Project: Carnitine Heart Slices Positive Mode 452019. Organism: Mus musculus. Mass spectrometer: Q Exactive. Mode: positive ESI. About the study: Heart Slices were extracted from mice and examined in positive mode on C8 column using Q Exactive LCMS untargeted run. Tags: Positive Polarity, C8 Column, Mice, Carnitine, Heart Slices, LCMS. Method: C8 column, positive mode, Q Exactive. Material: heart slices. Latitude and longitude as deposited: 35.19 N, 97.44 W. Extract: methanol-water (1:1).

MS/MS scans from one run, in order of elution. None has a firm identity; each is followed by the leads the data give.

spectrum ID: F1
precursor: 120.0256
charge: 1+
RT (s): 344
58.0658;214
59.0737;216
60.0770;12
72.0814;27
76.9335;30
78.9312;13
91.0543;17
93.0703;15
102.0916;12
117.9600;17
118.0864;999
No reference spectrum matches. Formula: undetermined.

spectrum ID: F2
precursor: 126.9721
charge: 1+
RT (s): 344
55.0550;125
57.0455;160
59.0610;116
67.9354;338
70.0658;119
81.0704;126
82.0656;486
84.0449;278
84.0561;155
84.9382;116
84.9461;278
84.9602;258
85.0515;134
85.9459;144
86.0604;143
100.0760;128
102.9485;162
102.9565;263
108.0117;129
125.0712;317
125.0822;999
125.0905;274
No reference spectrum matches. Formula: undetermined.

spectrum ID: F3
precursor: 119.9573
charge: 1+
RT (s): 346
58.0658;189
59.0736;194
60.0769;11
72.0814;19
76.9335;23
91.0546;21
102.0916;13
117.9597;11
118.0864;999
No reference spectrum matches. Formula: undetermined.

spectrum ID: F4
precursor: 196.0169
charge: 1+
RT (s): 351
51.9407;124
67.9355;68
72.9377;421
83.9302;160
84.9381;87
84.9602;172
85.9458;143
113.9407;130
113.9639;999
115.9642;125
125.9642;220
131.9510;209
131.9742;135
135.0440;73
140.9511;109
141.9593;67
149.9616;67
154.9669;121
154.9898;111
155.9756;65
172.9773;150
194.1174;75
Likely inorganic or metal-containing ion. Estimated probability 0.80.

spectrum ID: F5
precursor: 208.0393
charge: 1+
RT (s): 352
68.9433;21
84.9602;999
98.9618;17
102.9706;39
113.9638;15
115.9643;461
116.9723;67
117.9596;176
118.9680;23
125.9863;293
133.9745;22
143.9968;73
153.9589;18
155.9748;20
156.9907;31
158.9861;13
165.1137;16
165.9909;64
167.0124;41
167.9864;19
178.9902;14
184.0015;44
Likely inorganic or metal-containing ion. A better scan would help confirm this. Estimated probability 0.78.

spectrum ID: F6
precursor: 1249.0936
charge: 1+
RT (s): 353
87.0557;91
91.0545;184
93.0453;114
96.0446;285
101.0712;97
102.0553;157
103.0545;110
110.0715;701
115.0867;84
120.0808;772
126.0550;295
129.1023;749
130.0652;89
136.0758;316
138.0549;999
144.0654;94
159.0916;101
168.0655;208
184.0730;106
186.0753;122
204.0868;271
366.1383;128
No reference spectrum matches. Formula: undetermined. Low-mass fragments fit 159.0916 C10H11N2+, 144.0654 C6H10NO3+, 130.0652 C9H8N+, 120.0808 C8H10N+, 115.0867 C5H11N2O+, 110.0715 C5H8N3+, 103.0545 C8H7+, 102.0553 C4H8NO2+, 101.0712 C4H9N2O+, 96.0446 C5H6NO+, 93.0453 C5H5N2+, 91.0545 C7H7+, 87.0557 C3H7N2O+. Often a marker: 120.0808 (phenylalanine immonium), 110.0715 (histidine immonium), 91.0545 (benzyl or tropylium); isomers are possible.

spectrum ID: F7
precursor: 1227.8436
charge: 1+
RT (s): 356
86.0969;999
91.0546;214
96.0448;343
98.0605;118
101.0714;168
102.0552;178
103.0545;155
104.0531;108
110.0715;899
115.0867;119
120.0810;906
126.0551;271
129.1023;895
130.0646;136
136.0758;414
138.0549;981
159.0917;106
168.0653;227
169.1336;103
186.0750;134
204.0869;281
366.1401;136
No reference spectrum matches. Formula: undetermined. Low-mass fragments fit 159.0917 C10H11N2+, 130.0646 C9H8N+, 120.0810 C8H10N+, 115.0867 C5H11N2O+, 110.0715 C5H8N3+, 103.0545 C8H7+, 102.0552 C4H8NO2+, 101.0714 C4H9N2O+, 98.0605 C5H8NO+, 96.0448 C5H6NO+, 91.0546 C7H7+, 86.0969 C5H12N+. Often a marker: 120.0810 (phenylalanine immonium), 110.0715 (histidine immonium), 91.0546 (benzyl or tropylium); isomers are possible.

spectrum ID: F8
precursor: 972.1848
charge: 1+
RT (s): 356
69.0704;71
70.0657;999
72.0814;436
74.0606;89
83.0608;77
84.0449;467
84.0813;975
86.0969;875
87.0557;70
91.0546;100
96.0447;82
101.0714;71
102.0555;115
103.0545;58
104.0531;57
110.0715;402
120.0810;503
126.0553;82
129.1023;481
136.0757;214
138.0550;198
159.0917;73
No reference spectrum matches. Formula: undetermined. Low-mass fragments fit 159.0917 C10H11N2+, 126.0553 C6H8NO2+, 120.0810 C8H10N+, 110.0715 C5H8N3+, 103.0545 C8H7+, 102.0555 C4H8NO2+, 101.0714 C4H9N2O+, 96.0447 C5H6NO+, 91.0546 C7H7+, 87.0557 C3H7N2O+, 86.0969 C5H12N+, 84.0813 C5H10N+, 84.0449 C4H6NO+, 83.0608 C4H7N2+, 74.0606 C3H8NO+, 72.0814 C4H10N+, 70.0657 C4H8N+, 69.0704 C5H9+. Often a marker: 120.0810 (phenylalanine immonium), 110.0715 (histidine immonium), 84.0813 (lysine or pipecolate immonium); isomers are possible.

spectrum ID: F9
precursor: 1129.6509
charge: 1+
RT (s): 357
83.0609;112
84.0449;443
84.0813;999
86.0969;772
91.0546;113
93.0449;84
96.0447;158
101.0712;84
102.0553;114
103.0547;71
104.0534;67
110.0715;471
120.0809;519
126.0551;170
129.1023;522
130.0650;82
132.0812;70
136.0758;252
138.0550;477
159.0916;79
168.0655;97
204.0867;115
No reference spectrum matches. Formula: undetermined. Low-mass fragments fit 159.0916 C10H11N2+, 132.0812 C9H10N+, 130.0650 C9H8N+, 120.0809 C8H10N+, 110.0715 C5H8N3+, 103.0547 C8H7+, 102.0553 C4H8NO2+, 101.0712 C4H9N2O+, 96.0447 C5H6NO+, 93.0449 C5H5N2+, 91.0546 C7H7+, 86.0969 C5H12N+, 84.0813 C5H10N+, 84.0449 C4H6NO+, 83.0609 C4H7N2+. Often a marker: 120.0809 (phenylalanine immonium), 110.0715 (histidine immonium), 84.0813 (lysine or pipecolate immonium); isomers are possible.

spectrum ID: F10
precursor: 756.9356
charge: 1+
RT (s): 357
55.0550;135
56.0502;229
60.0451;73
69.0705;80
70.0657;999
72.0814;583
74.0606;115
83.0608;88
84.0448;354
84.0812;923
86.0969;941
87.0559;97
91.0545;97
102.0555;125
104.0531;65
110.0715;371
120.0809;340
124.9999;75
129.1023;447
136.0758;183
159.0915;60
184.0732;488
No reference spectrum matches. Formula: undetermined. Low-mass fragments fit 159.0915 C10H11N2+, 120.0809 C8H10N+, 110.0715 C5H8N3+, 102.0555 C4H8NO2+, 91.0545 C7H7+, 87.0559 C3H7N2O+, 86.0969 C5H12N+, 84.0812 C5H10N+, 84.0448 C4H6NO+, 83.0608 C4H7N2+, 74.0606 C3H8NO+, 72.0814 C4H10N+, 70.0657 C4H8N+, 69.0705 C5H9+, 60.0451 C2H6NO+, 56.0502 C3H6N+, 55.0550 C4H7+. Often a marker: 120.0809 (phenylalanine immonium), 110.0715 (histidine immonium), 84.0812 (lysine or pipecolate immonium); isomers are possible.

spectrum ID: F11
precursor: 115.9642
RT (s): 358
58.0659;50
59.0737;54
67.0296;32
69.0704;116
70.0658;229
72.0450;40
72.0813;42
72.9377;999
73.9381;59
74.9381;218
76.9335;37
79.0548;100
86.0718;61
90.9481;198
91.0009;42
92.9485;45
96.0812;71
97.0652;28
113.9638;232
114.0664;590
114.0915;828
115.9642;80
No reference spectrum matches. Formula: undetermined.

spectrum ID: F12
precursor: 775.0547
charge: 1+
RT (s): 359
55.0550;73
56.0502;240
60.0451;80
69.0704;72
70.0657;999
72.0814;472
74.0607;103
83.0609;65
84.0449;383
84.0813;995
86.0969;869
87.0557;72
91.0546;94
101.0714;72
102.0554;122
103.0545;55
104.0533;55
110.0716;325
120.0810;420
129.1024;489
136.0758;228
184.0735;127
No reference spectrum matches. Formula: undetermined. Low-mass fragments fit 120.0810 C8H10N+, 103.0545 C8H7+, 102.0554 C4H8NO2+, 101.0714 C4H9N2O+, 91.0546 C7H7+, 87.0557 C3H7N2O+, 86.0969 C5H12N+, 84.0813 C5H10N+, 84.0449 C4H6NO+, 83.0609 C4H7N2+, 74.0607 C3H8NO+, 72.0814 C4H10N+, 70.0657 C4H8N+, 69.0704 C5H9+, 60.0451 C2H6NO+, 56.0502 C3H6N+, 55.0550 C4H7+. Often a marker: 120.0810 (phenylalanine immonium), 84.0813 (lysine or pipecolate immonium), 84.0449 (glutamate or glutamine fragment); isomers are possible.

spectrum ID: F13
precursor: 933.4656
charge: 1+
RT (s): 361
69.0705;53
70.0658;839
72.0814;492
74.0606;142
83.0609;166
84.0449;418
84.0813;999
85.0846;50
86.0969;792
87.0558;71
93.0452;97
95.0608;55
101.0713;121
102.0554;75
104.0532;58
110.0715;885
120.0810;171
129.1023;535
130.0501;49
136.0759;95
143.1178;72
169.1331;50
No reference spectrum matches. Formula: undetermined. Low-mass fragments fit 120.0810 C8H10N+, 110.0715 C5H8N3+, 102.0554 C4H8NO2+, 101.0713 C4H9N2O+, 95.0608 C5H7N2+, 93.0452 C5H5N2+, 87.0558 C3H7N2O+, 86.0969 C5H12N+, 84.0813 C5H10N+, 84.0449 C4H6NO+, 83.0609 C4H7N2+, 74.0606 C3H8NO+, 72.0814 C4H10N+, 70.0658 C4H8N+, 69.0705 C5H9+. Often a marker: 120.0810 (phenylalanine immonium), 110.0715 (histidine immonium), 86.0969 (leucine or isoleucine immonium); isomers are possible.

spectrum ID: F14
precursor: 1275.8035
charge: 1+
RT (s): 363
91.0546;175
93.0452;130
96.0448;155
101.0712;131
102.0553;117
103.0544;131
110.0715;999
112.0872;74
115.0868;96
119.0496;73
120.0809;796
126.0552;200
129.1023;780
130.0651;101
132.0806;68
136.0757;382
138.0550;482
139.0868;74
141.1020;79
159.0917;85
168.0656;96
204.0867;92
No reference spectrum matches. Formula: undetermined. Low-mass fragments fit 159.0917 C10H11N2+, 132.0806 C9H10N+, 130.0651 C9H8N+, 120.0809 C8H10N+, 115.0868 C5H11N2O+, 112.0872 C5H10N3+, 110.0715 C5H8N3+, 103.0544 C8H7+, 102.0553 C4H8NO2+, 101.0712 C4H9N2O+, 96.0448 C5H6NO+, 93.0452 C5H5N2+, 91.0546 C7H7+. Often a marker: 120.0809 (phenylalanine immonium), 110.0715 (histidine immonium), 91.0546 (benzyl or tropylium); isomers are possible.

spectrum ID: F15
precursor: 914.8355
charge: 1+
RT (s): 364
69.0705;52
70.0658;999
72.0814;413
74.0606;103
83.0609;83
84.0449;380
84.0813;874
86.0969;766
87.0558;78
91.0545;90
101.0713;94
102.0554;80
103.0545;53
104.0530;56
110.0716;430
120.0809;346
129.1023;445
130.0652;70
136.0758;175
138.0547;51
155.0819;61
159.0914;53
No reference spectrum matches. Formula: undetermined. Low-mass fragments fit 159.0914 C10H11N2+, 155.0819 C7H11N2O2+, 130.0652 C9H8N+, 120.0809 C8H10N+, 110.0716 C5H8N3+, 103.0545 C8H7+, 102.0554 C4H8NO2+, 101.0713 C4H9N2O+, 91.0545 C7H7+, 87.0558 C3H7N2O+, 86.0969 C5H12N+, 84.0813 C5H10N+, 84.0449 C4H6NO+, 83.0609 C4H7N2+, 74.0606 C3H8NO+, 72.0814 C4H10N+, 70.0658 C4H8N+, 69.0705 C5H9+. Often a marker: 120.0809 (phenylalanine immonium), 110.0716 (histidine immonium), 86.0969 (leucine or isoleucine immonium); isomers are possible.

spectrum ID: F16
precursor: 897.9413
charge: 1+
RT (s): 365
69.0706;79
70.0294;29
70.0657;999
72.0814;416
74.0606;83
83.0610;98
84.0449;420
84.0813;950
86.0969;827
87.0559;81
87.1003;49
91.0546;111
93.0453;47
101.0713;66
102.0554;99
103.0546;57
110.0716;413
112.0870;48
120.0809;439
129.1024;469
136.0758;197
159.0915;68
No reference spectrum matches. Formula: undetermined. Low-mass fragments fit 159.0915 C10H11N2+, 120.0809 C8H10N+, 110.0716 C5H8N3+, 103.0546 C8H7+, 102.0554 C4H8NO2+, 101.0713 C4H9N2O+, 91.0546 C7H7+, 87.0559 C3H7N2O+, 86.0969 C5H12N+, 84.0813 C5H10N+, 84.0449 C4H6NO+, 83.0610 C4H7N2+, 74.0606 C3H8NO+, 72.0814 C4H10N+, 70.0657 C4H8N+, 69.0706 C5H9+. Often a marker: 120.0809 (phenylalanine immonium), 110.0716 (histidine immonium), 86.0969 (leucine or isoleucine immonium); isomers are possible.

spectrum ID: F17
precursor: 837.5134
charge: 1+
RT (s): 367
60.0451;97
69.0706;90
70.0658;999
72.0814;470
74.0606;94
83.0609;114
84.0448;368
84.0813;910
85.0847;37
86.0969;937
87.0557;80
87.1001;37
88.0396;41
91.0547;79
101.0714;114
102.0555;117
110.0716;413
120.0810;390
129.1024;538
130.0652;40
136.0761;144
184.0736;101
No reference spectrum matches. Formula: undetermined. Low-mass fragments fit 136.0761 C8H10NO+, 120.0810 C8H10N+, 102.0555 C4H8NO2+, 101.0714 C4H9N2O+, 91.0547 C7H7+, 87.0557 C3H7N2O+, 86.0969 C5H12N+, 84.0813 C5H10N+, 84.0448 C4H6NO+, 83.0609 C4H7N2+, 74.0606 C3H8NO+, 72.0814 C4H10N+, 70.0658 C4H8N+, 69.0706 C5H9+, 60.0451 C2H6NO+. Often a marker: 120.0810 (phenylalanine immonium), 84.0813 (lysine or pipecolate immonium), 84.0448 (glutamate or glutamine fragment); isomers are possible.

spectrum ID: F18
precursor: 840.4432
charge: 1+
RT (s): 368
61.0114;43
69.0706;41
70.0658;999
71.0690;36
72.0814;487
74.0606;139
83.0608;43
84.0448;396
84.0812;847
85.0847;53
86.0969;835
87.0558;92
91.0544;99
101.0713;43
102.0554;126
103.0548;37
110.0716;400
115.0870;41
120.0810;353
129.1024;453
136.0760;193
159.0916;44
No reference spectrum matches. Formula: undetermined. Low-mass fragments fit 120.0810 C8H10N+, 110.0716 C5H8N3+, 102.0554 C4H8NO2+, 91.0544 C7H7+, 87.0558 C3H7N2O+, 86.0969 C5H12N+, 84.0812 C5H10N+, 84.0448 C4H6NO+, 74.0606 C3H8NO+, 72.0814 C4H10N+, 70.0658 C4H8N+. Often a marker: 120.0810 (phenylalanine immonium), 110.0716 (histidine immonium), 84.0812 (lysine or pipecolate immonium); isomers are possible.

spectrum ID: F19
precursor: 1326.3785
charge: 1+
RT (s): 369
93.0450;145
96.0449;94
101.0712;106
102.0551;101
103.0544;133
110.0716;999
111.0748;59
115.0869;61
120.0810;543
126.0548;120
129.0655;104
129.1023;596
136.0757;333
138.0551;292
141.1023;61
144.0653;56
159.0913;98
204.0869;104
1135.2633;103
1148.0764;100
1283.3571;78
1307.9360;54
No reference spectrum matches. Formula: undetermined. Low-mass fragments fit 159.0913 C10H11N2+, 144.0653 C6H10NO3+, 129.0655 C5H9N2O2+, 120.0810 C8H10N+, 115.0869 C5H11N2O+, 110.0716 C5H8N3+, 103.0544 C8H7+, 102.0551 C4H8NO2+, 101.0712 C4H9N2O+, 96.0449 C5H6NO+, 93.0450 C5H5N2+. Often a marker: 120.0810 (phenylalanine immonium), 110.0716 (histidine immonium); isomers are possible.

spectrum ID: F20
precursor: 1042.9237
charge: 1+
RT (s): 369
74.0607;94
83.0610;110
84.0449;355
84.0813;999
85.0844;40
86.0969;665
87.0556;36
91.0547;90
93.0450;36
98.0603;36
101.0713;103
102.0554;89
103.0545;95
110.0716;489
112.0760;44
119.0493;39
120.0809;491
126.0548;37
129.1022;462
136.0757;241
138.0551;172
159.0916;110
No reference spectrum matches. Formula: undetermined. Low-mass fragments fit 159.0916 C10H11N2+, 120.0809 C8H10N+, 110.0716 C5H8N3+, 103.0545 C8H7+, 102.0554 C4H8NO2+, 101.0713 C4H9N2O+, 91.0547 C7H7+, 86.0969 C5H12N+, 84.0813 C5H10N+, 84.0449 C4H6NO+, 83.0610 C4H7N2+, 74.0607 C3H8NO+. Often a marker: 120.0809 (phenylalanine immonium), 110.0716 (histidine immonium), 86.0969 (leucine or isoleucine immonium); isomers are possible.

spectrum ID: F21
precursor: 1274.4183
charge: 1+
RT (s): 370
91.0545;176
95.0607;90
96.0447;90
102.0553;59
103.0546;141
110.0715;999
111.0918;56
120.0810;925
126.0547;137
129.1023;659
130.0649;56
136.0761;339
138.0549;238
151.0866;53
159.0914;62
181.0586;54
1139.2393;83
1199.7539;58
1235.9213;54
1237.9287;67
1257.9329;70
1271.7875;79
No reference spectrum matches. Formula: undetermined. Low-mass fragments fit 159.0914 C10H11N2+, 136.0761 C8H10NO+, 130.0649 C9H8N+, 120.0810 C8H10N+, 111.0918 C6H11N2+, 110.0715 C5H8N3+, 103.0546 C8H7+, 102.0553 C4H8NO2+, 96.0447 C5H6NO+, 95.0607 C5H7N2+, 91.0545 C7H7+. Often a marker: 136.0761 (tyrosine immonium), 120.0810 (phenylalanine immonium), 110.0715 (histidine immonium); isomers are possible.

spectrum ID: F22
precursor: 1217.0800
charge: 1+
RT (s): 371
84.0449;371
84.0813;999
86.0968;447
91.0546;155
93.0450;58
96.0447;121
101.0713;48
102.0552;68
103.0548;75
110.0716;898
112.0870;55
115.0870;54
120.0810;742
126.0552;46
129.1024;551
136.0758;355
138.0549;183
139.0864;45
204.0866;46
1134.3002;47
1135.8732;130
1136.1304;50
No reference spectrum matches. Formula: undetermined. Low-mass fragments fit 120.0810 C8H10N+, 115.0870 C5H11N2O+, 112.0870 C5H10N3+, 110.0716 C5H8N3+, 103.0548 C8H7+, 102.0552 C4H8NO2+, 96.0447 C5H6NO+, 93.0450 C5H5N2+, 91.0546 C7H7+, 86.0968 C5H12N+, 84.0813 C5H10N+, 84.0449 C4H6NO+. Often a marker: 120.0810 (phenylalanine immonium), 110.0716 (histidine immonium), 91.0546 (benzyl or tropylium); isomers are possible.
